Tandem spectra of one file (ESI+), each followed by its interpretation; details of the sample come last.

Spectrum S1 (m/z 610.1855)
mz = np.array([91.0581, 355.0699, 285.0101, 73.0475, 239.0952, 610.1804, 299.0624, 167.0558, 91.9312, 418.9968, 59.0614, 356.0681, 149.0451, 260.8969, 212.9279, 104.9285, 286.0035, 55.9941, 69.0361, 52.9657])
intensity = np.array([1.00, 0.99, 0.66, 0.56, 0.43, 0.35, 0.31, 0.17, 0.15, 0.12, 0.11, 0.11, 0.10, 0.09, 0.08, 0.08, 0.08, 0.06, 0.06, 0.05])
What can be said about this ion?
Reads as siloxane background ion. Retention 364 s.

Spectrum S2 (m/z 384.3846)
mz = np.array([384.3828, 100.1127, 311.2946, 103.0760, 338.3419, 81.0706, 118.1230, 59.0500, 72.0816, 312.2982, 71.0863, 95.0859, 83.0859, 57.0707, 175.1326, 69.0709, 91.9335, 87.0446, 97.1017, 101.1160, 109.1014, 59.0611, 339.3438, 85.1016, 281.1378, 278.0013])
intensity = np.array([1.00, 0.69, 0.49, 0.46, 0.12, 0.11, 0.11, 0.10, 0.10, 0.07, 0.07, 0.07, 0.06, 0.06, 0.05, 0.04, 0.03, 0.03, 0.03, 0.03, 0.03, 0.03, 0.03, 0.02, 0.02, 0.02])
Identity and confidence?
Tentatively Diethylaminoethyl stearate, CCCCCCCCCCCCCCCCCC(=O)OCCN(CC)CC or a related isomer (C24H49NO2, [M+H]+). Likely class: Fatty Acyls. Retention 352 s.
Possible structures for C24H49NO2 [M+H]+ (probability): Diethylaminoethyl stearate, CCCCCCCCCCCCCCCCCC(=O)OCCN(CC)CC, p=0.59 | not listed, p=0.41
Peak formulas, by exact mass: 57.0707 C4H9+ | 59.0500 C3H7O+ | 69.0709 C5H9+ | 71.0863 C5H11+ | 72.0816 C4H10N+ | 81.0706 C6H9+ | 83.0859 C6H11+ | 87.0446 C4H7O2+ | 95.0859 C7H11+ | 97.1017 C7H13+ | 100.1127 C6H14N+ | 103.0760 C5H11O2+ | 109.1014 C8H13+ | 118.1230 C6H16NO+ | 311.2946 C20H39O2+ | 338.3419 C22H44NO+ | 384.3828 C24H50NO2+ (precursor)

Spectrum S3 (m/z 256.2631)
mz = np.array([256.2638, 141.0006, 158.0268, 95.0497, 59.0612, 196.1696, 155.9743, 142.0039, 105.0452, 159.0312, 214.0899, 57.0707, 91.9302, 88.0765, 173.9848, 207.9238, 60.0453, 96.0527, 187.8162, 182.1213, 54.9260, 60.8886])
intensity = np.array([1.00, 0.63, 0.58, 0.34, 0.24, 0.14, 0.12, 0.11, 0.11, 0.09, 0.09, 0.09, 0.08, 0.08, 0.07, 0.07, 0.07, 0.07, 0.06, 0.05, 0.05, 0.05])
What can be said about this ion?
Ion formula probably C16H34NO+. Much of the strong signal is not assigned to this ion. Retention 361 s.

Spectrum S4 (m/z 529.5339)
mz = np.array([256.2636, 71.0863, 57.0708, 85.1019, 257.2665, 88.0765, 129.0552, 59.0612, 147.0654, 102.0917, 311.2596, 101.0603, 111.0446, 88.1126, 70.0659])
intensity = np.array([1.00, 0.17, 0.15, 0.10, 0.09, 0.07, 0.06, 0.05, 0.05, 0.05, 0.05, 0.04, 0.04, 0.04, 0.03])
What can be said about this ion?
Small ions: 88.0765 C4H10NO+, 85.1019 C6H13+, 71.0863 C5H11+, 59.0612 C2H7N2+, 57.0708 C4H9+. Formula: undetermined. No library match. Retention 366 s.

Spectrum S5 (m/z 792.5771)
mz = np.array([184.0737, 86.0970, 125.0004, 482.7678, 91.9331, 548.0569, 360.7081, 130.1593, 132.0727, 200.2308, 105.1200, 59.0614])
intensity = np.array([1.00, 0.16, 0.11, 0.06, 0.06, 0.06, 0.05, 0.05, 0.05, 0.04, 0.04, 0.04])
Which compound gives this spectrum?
Probably PC 34:1;O2, C42H82NO10P, as [M+H]+. Retention 360 s.
Peak formulas, by exact mass: 86.0970 C5H12N+ | 125.0004 C2H6O4P+ | 130.1593 C8H20N+ | 184.0737 C5H15NO4P+

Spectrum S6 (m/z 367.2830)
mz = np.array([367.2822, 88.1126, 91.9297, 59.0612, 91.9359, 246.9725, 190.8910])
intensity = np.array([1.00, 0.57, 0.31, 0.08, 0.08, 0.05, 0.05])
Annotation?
Small ions: 88.1126 C5H14N+, 59.0612 C2H7N2+. Formula: undetermined. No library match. Retention 359 s.

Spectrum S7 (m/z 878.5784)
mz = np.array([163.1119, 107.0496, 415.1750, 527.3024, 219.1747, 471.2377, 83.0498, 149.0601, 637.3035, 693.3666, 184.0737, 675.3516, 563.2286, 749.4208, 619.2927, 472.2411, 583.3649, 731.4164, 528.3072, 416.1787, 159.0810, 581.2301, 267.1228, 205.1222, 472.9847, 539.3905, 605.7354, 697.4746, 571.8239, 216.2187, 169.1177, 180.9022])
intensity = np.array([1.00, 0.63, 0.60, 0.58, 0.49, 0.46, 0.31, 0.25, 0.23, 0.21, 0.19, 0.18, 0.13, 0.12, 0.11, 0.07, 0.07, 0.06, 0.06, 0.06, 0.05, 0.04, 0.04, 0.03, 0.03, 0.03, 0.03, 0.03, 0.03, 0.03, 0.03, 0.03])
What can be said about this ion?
C52H80NO10+; most likely C52H76O10 as [M+NH4]+. No structure assigned. Retention 343 s.
Peak formulas, by exact mass: 83.0498 C5H7O+ | 107.0496 C7H7O+ | 149.0601 C9H9O2+ | 159.0810 C11H11O+ | 163.1119 C11H15O+ | 219.1747 C15H23O+ | 527.3024 C31H43O7+ | 583.3649 C35H51O7+ | 637.3035 C36H45O10+ | 693.3666 C40H53O10+

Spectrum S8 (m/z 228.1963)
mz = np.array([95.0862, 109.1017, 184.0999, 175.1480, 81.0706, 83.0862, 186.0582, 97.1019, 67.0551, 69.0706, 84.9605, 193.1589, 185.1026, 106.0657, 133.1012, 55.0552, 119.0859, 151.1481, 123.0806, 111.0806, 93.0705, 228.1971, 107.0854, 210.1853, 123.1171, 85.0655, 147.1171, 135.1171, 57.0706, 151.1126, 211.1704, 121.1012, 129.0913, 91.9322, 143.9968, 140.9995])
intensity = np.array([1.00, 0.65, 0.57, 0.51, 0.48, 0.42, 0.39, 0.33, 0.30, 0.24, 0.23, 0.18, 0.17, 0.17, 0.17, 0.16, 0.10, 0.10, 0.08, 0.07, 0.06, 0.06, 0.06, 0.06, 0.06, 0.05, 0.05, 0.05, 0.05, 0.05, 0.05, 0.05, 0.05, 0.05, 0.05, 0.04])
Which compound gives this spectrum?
Tentatively 13-aminotridec-8-enoic acid, NCCCCC=CCCCCCCC(=O)O or a related isomer (C13H25NO2, [M+H]+). Retention 369 s.
Possible structures for C13H25NO2 [M+H]+ (probability): 13-aminotridec-8-enoic acid, NCCCCC=CCCCCCCC(=O)O, p=0.62 | not listed, p=0.38
Peak formulas, by exact mass: 55.0552 C4H7+ | 57.0706 C4H9+ | 67.0551 C5H7+ | 69.0706 C5H9+ | 81.0706 C6H9+ | 83.0862 C6H11+ | 85.0655 C5H9O+ | 93.0705 C7H9+ | 95.0862 C7H11+ | 97.1019 C7H13+ | 106.0657 C7H8N+ | 107.0854 C8H11+ | 109.1017 C8H13+ | 111.0806 C7H11O+ | 119.0859 C9H11+ | 121.1012 C9H13+ | 123.0806 C8H11O+ | 123.1171 C9H15+ | 129.0913 C7H13O2+ | 133.1012 C10H13+ | 135.1171 C10H15+ | 147.1171 C11H15+ | 151.1126 C10H15O+ | 151.1481 C11H19+ | 175.1480 C13H19+ | 193.1589 C13H21O+ | 210.1853 C13H24NO+ | 211.1704 C13H23O2+ | 228.1971 C13H26NO2+ (precursor)

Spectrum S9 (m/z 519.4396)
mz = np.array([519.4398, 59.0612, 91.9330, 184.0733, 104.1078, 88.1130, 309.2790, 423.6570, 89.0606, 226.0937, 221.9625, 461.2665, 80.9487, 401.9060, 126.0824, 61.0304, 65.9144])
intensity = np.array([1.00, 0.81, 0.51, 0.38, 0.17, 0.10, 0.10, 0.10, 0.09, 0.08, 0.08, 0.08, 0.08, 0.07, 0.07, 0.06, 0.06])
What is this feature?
Small ions: 104.1078 C5H14NO+, 89.0606 C4H9O2+, 88.1130 C5H14N+, 59.0612 C2H7N2+. Commonly read as 104.1078 (choline), though other structures fit. Formula: undetermined. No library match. Retention 349 s.

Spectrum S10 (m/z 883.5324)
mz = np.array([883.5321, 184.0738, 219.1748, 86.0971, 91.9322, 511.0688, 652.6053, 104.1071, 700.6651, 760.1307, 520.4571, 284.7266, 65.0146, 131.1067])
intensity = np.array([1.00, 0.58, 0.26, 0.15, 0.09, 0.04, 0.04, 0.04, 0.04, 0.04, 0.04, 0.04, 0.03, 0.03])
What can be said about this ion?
Small ions: 104.1071 C5H14NO+, 86.0971 C5H12N+. Formula: undetermined. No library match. Retention 344 s.

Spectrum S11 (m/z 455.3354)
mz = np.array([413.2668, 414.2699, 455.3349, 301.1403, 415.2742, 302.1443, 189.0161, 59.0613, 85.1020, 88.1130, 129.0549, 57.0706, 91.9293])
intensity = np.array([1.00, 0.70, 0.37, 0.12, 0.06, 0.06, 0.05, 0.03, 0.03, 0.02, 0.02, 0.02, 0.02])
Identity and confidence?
Ion formula probably C24H48NaO6+. Another ion of the same compound would help confirm this. Much of the strong signal is not assigned to this ion. Retention 356 s.

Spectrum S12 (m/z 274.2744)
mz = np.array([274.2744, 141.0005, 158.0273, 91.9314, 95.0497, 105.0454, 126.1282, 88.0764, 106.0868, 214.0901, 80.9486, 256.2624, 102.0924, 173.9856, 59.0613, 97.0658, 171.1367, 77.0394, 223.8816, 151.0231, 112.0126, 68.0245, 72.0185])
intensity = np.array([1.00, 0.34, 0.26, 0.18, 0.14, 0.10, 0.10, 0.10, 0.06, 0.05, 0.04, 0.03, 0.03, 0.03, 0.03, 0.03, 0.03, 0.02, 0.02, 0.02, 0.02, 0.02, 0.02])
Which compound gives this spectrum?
Ion formula C16H36NO2+; adduct and structure open. Retention 360 s.

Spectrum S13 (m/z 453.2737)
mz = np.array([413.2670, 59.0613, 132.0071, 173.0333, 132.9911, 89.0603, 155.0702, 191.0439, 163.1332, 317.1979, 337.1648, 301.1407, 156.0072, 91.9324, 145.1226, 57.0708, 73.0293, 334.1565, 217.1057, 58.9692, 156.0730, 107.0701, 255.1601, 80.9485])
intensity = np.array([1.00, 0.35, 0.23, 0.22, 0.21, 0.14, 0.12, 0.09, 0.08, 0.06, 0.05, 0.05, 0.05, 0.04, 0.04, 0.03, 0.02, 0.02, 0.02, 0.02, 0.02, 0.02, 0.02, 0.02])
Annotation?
Small ions: 163.1332 C8H19O3+, 89.0603 C4H9O2+, 59.0613 C2H7N2+. Formula: undetermined. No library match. Retention 346 s.

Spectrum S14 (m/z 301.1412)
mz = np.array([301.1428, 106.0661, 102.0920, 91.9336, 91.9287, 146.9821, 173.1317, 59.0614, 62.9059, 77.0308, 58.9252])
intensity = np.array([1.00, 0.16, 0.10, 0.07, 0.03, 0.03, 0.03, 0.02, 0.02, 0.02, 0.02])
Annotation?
Small ions: 106.0661 C7H8N+, 59.0614 C2H7N2+. Formula: undetermined. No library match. Retention 345 s.

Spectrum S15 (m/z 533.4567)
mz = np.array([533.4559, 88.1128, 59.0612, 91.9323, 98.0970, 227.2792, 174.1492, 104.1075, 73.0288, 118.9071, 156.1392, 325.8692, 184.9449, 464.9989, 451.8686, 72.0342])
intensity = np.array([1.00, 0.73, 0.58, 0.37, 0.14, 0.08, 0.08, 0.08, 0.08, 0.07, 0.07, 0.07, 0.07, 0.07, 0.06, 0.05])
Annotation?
Ion formula C32H62NaO4+; adduct and structure open. Another ion of the same compound would help confirm this. Much of the strong signal is not assigned to this ion. Retention 348 s.

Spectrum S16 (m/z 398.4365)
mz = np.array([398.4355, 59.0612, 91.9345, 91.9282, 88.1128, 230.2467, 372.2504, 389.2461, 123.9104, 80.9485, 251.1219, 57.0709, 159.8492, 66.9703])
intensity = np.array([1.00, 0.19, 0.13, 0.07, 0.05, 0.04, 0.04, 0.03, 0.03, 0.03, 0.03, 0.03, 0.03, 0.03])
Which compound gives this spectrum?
Small ions: 88.1128 C5H14N+, 59.0612 C2H7N2+, 57.0709 C4H9+. Formula: undetermined. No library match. Retention 365 s.

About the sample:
Source: Homo sapiens
Acquired on: Q-Exactive
Study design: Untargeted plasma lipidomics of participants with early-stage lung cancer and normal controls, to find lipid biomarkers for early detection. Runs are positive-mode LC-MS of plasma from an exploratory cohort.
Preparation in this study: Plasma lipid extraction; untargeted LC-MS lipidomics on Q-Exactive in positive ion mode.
Clinical group: early-stage lung cancer
Method: positive mode LC-MS, Q-Exactive
Material: plasma
Project: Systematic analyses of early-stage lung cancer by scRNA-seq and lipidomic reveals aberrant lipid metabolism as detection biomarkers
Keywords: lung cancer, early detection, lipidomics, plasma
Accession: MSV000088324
